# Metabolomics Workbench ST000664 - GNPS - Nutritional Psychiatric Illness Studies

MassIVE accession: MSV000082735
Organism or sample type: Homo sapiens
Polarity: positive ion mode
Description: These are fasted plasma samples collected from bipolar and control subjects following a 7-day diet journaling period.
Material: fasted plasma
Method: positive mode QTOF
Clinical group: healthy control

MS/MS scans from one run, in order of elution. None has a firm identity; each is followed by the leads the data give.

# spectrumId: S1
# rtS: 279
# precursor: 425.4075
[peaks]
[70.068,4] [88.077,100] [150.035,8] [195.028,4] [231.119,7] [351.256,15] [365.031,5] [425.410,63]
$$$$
Low-mass fragments fit 88.077 C4H10NO+. Tentative formulas, best first: C26H53N2O2+ (32% of fragment height).

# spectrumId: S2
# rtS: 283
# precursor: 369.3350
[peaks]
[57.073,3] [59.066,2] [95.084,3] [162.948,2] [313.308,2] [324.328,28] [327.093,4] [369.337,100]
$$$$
Best ion formula, uncertain: C23H45O3+. Another ion of the same compound would help confirm this.

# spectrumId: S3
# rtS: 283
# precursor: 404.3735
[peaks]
[295.299,21](C20H39O+ loss of C3H11NO3) [313.311,6](C20H41O2+ loss of C3H9NO2) [369.336,100](C23H45O3+ loss of H2O + NH3) [387.346,54](C23H47O4+ loss of NH3) [404.372,10](C23H50NO4+ precursor)
$$$$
A weak lead: MG 20:0, C23H46O4, [M+NH4]+. (p = 0.52)

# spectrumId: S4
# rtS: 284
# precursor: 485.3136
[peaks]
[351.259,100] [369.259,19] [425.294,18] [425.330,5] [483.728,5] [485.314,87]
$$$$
Mass differences fit C2H4O2 to 425.294. Tentative formulas, best first: C23H51O6P2+ (91% of fragment height).

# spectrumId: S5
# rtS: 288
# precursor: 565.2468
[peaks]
[223.051,17] [271.205,5](C19H27O+) [279.113,11] [335.178,6] [371.054,3] [397.061,5](C17H19O7P2+ loss of C12H24) [453.122,19](C21H27O7P2+ loss of C8H16) [509.183,71](C25H35O7P2+ loss of C4H8)
[565.248,100](C29H43O7P2+ precursor)
$$$$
Best ion formula, uncertain: C29H43O7P2+. (p = 0.58)

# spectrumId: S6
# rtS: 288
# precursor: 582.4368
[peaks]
[129.055,11](C6H9O3+) [147.065,6](C6H11O4+) [267.266,7] [413.324,100](C24H45O5+ loss of C9H15NO2) [431.336,100](C24H47O6+ loss of C9H13NO) [509.195,4] [547.398,6](C33H55O6+ loss of H2O + NH3) [565.247,17]
[565.408,74](C33H57O7+ loss of NH3) [582.434,17](C33H60NO7+ precursor)
$$$$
Best ion formula, uncertain: C33H60NO7+. (p = 0.64)

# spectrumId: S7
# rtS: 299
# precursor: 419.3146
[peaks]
[57.072,8] [71.088,19] [85.101,13](C6H13+) [127.148,14](C9H19+) [149.024,100](C8H5O3+) [167.037,6] [275.167,31](C17H23O3+ loss of C9H20O) [293.181,8]
[314.982,8] [384.330,6] [419.316,86](C26H43O4+ precursor)
$$$$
[M+H]+ of C26H42O4; a weak lead is Diisononyl phthalate, CC(C)CCCCCCOC(=O)c1ccccc1C(=O)OCCCCCCC(C)C or something close to it. The call may need more than this one scan. (p = 0.55).
Ranked candidates for C26H42O4 [M+H]+: 0.40 Diisononyl phthalate, CC(C)CCCCCCOC(=O)c1ccccc1C(=O)OCCCCCCC(C)C | 0.06 Bis(3,5,5-trimethylhexyl) phthalate, CC(CCOC(=O)c1ccccc1C(=O)OCCC(C)CC(C)(C)C)CC(C)(C)C | 0.54 none of these

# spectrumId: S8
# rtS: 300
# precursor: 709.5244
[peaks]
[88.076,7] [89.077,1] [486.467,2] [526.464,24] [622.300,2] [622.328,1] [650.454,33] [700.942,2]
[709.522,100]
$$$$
Mass differences fit C3H9N to 650.454. Low-mass fragments fit 88.076 C4H10NO+.
